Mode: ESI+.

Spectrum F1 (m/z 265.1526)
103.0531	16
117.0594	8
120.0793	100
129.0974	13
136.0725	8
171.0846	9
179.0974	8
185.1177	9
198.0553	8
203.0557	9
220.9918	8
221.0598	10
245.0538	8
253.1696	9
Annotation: Likely formula C14H20N2O3 ([M+H]+, ion C14H21N2O3+). This scan alone may not settle the call. Retention 113 s.
Fragment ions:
  m/z 185.1177 C10H17O3+ (C4H4N2 lost)
  m/z 120.0793 C8H10N+ (C6H11NO3 lost)
  m/z 103.0531 C8H7+ (C6H14N2O3 lost)

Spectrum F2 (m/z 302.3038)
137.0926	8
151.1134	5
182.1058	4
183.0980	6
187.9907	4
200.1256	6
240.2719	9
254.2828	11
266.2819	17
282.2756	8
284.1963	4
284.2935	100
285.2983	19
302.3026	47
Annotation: Ion formula probably C18H40NO2+. Retention 328 s.
Fragment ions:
  m/z 302.3026 C18H40NO2+ (precursor)
  m/z 284.2935 C18H38NO+ (H2O lost)
  m/z 266.2819 C18H36N+ (2 H2O lost)
  m/z 254.2828 C17H36N+ (CH4O2 lost)

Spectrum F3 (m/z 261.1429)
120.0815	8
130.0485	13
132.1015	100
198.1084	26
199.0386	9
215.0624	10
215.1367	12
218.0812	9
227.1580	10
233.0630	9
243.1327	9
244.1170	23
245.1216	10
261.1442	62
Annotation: [M+H]+ of C11H20N2O5; a weak lead is gamma-Glutamylleucine, CC(C)CC(NC(=O)CCC(N)C(=O)O)C(=O)O or something close to it. Retention 93 s.
Structure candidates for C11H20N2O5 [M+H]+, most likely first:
  0.22 gamma-Glutamylleucine, CC(C)CC(NC(=O)CCC(N)C(=O)O)C(=O)O
  0.15 gamma-Glu-Ile, CCC(C)C(NC(=O)CCC(N)C(=O)O)C(=O)O
  0.11 2-[[(4S)-4-amino-4-carboxybutanoyl]amino]hexanoic acid, CCCCC(NC(=O)CCC(N)C(=O)O)C(=O)O
  0.52 not listed
Fragment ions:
  m/z 261.1442 C11H21N2O5+ (precursor)
  m/z 244.1170 C11H18NO5+ (NH3 lost)
  m/z 243.1327 C11H19N2O4+ (H2O lost)
  m/z 215.1367 C10H19N2O3+ (CH2O2 lost)
  m/z 132.1015 C6H14NO2+ (C5H7NO3 lost)
  m/z 130.0485 C5H8NO3+ (C6H13NO2 lost)
  m/z 120.0815 C8H10N+ (C3H11NO5 lost)

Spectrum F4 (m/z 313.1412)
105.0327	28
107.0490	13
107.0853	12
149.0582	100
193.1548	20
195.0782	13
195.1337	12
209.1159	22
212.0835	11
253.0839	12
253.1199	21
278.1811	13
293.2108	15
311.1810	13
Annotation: Likely formula C19H20O4 ([M+H]+, ion C19H21O4+). This scan alone may not settle the call. Retention 228 s.
Fragment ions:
  m/z 253.1199 C17H17O2+ (C2H4O2 lost)
  m/z 253.0839 C16H13O3+ (C3H8O lost)
  m/z 209.1159 C12H17O3+ (C7H4O lost)
  m/z 195.0782 C14H11O+ (C5H10O3 lost)
  m/z 149.0582 C9H9O2+ (C10H12O2 lost)
  m/z 107.0853 C8H11+
  m/z 107.0490 C7H7O+
  m/z 105.0327 C7H5O+

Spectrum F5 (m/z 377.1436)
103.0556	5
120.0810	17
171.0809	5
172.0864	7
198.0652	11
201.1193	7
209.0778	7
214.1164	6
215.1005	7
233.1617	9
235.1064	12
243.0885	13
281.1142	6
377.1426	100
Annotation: [M+H]+ of C17H20N4O6; best candidate, uncertain: Riboflavin, Cc1cc2nc3c(=O)[nH]c(=O)nc-3n(CC(O)C(O)C(O)CO)c2cc1C. Retention 145 s.
Structure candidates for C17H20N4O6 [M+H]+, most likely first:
  0.58 Riboflavin, Cc1cc2nc3c(=O)[nH]c(=O)nc-3n(CC(O)C(O)C(O)CO)c2cc1C
  0.42 not listed
Fragment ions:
  m/z 377.1426 C17H21N4O6+ (precursor)
  m/z 243.0885 C12H11N4O2+ (C5H10O4 lost)
  m/z 235.1064 C12H15N2O3+ (C5H6N2O3 lost)
  m/z 233.1617 C14H21N2O+ (C3N2O5 lost)
  m/z 215.1005 C9H15N2O4+ (C8H6N2O2 lost)
  m/z 214.1164 C9H16N3O3+ (C8H5NO3 lost)
  m/z 198.0652 C11H8N3O+ (C6H13NO5 lost)
  m/z 172.0864 C10H10N3+
  m/z 171.0809 C12H11O+
  m/z 120.0810 C8H10N+

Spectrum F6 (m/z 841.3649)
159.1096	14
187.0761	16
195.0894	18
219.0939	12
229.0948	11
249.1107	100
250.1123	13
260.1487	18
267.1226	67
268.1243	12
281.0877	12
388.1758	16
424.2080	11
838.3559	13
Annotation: The ion is C44H57O16+. This scan alone may not settle the call. Retention 171 s.
Structure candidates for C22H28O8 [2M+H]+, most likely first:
  0.30 Lyoniresinol, COc1cc(C2c3c(cc(OC)c(O)c3OC)CC(CO)C2CO)cc(OC)c1O
  0.09 COc1cc(C2c3c(cc(OC)c(OC)c3O)CC(CO)C2CO)cc(OC)c1O
  0.61 not listed
Fragment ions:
  m/z 281.0877 C10H17O9+
  m/z 267.1226 C14H19O5+
  m/z 249.1107 C14H17O4+
  m/z 187.0761 C12H11O2+

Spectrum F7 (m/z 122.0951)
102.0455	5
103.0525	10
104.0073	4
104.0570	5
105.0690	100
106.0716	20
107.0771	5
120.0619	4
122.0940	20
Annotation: Ion formula probably C8H12N+. This scan alone may not settle the call. Retention 50 s.
Fragment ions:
  m/z 122.0940 C8H12N+ (precursor)
  m/z 105.0690 C8H9+ (NH3 lost)

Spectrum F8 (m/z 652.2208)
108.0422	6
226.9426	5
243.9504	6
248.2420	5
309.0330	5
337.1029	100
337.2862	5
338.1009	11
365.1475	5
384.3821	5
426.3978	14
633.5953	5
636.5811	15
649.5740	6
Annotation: Ion formula probably C36H36NaO10+. The selected precursor is its M+1 isotope peak. Retention 516 s.

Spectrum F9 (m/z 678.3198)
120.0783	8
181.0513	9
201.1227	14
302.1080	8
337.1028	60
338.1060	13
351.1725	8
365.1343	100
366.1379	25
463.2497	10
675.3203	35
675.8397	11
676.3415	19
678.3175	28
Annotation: Likely formula C19H22O5 ([2M+NH4]+, ion C38H48NO10+). This ion alone may not settle the call. Retention 169 s.
Fragment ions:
  m/z 678.3175 C38H48NO10+ (precursor)
  m/z 351.1725 C26H23O+
  m/z 302.1080 C9H20NO10+

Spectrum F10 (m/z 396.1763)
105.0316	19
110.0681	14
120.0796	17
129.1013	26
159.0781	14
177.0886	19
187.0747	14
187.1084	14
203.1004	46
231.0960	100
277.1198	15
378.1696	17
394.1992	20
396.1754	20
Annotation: Ion formula probably C18H26N3O7+. This spectrum alone may not be enough to confirm it. Retention 123 s.
Fragment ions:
  m/z 396.1754 C18H26N3O7+ (precursor)
  m/z 231.0960 C9H15N2O5+ (C9H11NO2 lost)
  m/z 203.1004 C8H15N2O4+ (C10H11NO3 lost)
  m/z 187.1084 C8H15N2O3+
  m/z 187.0747 C12H11O2+
  m/z 129.1013 C6H13N2O+
  m/z 120.0796 C8H10N+

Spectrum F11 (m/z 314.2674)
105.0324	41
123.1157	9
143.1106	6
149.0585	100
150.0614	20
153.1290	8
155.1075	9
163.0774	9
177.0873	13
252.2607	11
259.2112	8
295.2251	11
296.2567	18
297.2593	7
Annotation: Ion formula probably C18H36NO3+. Retention 320 s.

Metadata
Species: Homo sapiens
Mass spectrometer: maXis
Run details: material: skin swab
Project: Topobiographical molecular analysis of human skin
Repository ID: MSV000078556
